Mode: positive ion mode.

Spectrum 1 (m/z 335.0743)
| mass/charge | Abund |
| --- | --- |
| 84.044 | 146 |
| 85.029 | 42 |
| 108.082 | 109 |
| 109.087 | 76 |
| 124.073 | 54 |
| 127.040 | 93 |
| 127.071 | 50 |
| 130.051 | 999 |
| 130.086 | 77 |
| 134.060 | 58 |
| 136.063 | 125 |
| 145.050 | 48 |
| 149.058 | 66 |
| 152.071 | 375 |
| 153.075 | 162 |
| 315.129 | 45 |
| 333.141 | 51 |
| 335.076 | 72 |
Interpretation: Low-mass fragments fit 130.051 C5H8NO3+, 108.082 C7H10N+, 84.044 C4H6NO+. RT 0.3 min.

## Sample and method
Source given for the study: food metagenome
MS platform: maXis
Material: thyme
Method: dilution 1x
Dataset: GFOP - subsets - Qemistree
Keywords: food, global foodomics
